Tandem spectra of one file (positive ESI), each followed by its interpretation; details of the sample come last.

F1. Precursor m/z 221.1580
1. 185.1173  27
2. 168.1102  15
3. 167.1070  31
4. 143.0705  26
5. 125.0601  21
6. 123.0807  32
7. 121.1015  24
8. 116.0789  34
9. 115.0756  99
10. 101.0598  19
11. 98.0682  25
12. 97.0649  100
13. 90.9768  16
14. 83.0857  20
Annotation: Likely formula C10H18O4 ([M+NH4]+, ion C10H22NO4+). The selected precursor is its M+1 isotope peak. RT 1.9 min.

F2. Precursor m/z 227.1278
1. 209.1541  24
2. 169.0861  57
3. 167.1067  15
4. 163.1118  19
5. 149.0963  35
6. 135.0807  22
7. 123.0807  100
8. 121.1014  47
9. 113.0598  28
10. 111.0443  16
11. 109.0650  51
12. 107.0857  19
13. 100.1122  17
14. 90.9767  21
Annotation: Likely formula C12H18O4 ([M+H]+, ion C12H19O4+). RT 3.8 min.
Peak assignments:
- 169.0861 C9H13O3+
- 167.1067 C10H15O2+
- 163.1118 C11H15O+
- 149.0963 C10H13O+
- 135.0807 C9H11O+
- 113.0598 C6H9O2+
- 111.0443 C6H7O2+
- 109.0650 C7H9O+
- 107.0857 C8H11+

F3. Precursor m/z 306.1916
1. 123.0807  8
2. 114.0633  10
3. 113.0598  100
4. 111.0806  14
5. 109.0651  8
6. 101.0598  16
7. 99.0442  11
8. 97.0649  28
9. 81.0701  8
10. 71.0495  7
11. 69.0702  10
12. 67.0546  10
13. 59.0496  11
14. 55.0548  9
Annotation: Likely formula C14H24O6 ([M+NH4]+, ion C14H28NO6+). RT 3.9 min.
Peak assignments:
- 113.0598 C6H9O2+
- 111.0806 C7H11O+
- 109.0651 C7H9O+
- 101.0598 C5H9O2+
- 99.0442 C5H7O2+
- 97.0649 C6H9O+
- 81.0701 C6H9+
- 71.0495 C4H7O+
- 69.0702 C5H9+
- 67.0546 C5H7+
- 59.0496 C3H7O+
- 55.0548 C4H7+

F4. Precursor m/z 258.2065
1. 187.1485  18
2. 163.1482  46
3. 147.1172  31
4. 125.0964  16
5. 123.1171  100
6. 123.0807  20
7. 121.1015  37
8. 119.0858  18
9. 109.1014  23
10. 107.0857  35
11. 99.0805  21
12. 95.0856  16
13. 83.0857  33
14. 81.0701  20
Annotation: Likely formula C14H24O3 ([M+NH4]+, ion C14H28NO3+). RT 4.1 min.
Peak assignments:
- 187.1485 C14H19+
- 163.1482 C12H19+
- 147.1172 C11H15+
- 125.0964 C8H13O+
- 123.1171 C9H15+
- 119.0858 C9H11+
- 109.1014 C8H13+
- 107.0857 C8H11+
- 99.0805 C6H11O+
- 95.0856 C7H11+
- 83.0857 C6H11+
- 81.0701 C6H9+

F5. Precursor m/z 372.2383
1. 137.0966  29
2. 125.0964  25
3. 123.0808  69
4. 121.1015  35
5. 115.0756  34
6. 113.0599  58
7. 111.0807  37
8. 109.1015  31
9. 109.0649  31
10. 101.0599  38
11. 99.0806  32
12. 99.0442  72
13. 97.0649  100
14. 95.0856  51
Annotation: Likely formula C19H30O6 ([M+NH4]+, ion C19H34NO6+). RT 4.2 min.
Peak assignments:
- 125.0964 C8H13O+
- 115.0756 C6H11O2+
- 113.0599 C6H9O2+
- 111.0807 C7H11O+
- 109.1015 C8H13+
- 109.0649 C7H9O+
- 101.0599 C5H9O2+
- 99.0806 C6H11O+
- 99.0442 C5H7O2+
- 97.0649 C6H9O+
- 95.0856 C7H11+

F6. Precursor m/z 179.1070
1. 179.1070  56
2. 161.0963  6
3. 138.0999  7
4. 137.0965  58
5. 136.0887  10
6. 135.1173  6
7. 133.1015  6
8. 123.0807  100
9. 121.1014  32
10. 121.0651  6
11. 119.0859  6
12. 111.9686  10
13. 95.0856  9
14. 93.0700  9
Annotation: Likely formula C11H14O2 ([M+H]+, ion C11H15O2+). RT 4.4 min.
Peak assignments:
- 179.1070 C11H15O2+ (precursor)
- 161.0963 C11H13O+
- 136.0887 C9H12O+•
- 135.1173 C10H15+
- 133.1015 C10H13+
- 121.0651 C8H9O+
- 119.0859 C9H11+
- 95.0856 C7H11+
- 93.0700 C7H9+
Structure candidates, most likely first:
- CC1=CC(=O)CC(C)(C)C1=CC=O as [M+H]+ 6%
- Loliolide, CC1(C)CC(O)CC2(C)OC(=O)C=C12 as [M+H-H2O]+ 4%
- not listed 90%

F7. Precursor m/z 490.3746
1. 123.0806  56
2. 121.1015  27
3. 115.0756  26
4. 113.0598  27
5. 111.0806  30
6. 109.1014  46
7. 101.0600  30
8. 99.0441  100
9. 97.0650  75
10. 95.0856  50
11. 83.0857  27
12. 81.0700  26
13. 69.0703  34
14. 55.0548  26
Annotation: Likely formula C26H48O7 ([M+NH4]+, ion C26H52NO7+). RT 5.3 min.
Peak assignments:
- 115.0756 C6H11O2+
- 113.0598 C6H9O2+
- 111.0806 C7H11O+
- 109.1014 C8H13+
- 101.0600 C5H9O2+
- 99.0441 C5H7O2+
- 97.0650 C6H9O+
- 95.0856 C7H11+
- 83.0857 C6H11+
- 81.0700 C6H9+
- 69.0703 C5H9+
- 55.0548 C4H7+

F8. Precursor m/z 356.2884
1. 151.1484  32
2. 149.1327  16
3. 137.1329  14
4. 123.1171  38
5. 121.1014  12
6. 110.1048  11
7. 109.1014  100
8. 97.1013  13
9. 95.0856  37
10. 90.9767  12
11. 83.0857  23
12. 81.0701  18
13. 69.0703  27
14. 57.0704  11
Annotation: Likely formula C21H38O4 ([M+H]+, ion C21H39O4+). The selected precursor is its M+1 isotope peak. RT 5.5 min.

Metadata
Sample origin: Mus musculus
Instrument: Q Exactive
Preparation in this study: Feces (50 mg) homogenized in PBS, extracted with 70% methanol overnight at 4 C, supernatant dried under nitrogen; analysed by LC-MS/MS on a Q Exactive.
Material: feces
Treatment: mono-colonized with Closhidium histolytica
Data set: Mono-Colonized GF Reporter Mice
MassIVE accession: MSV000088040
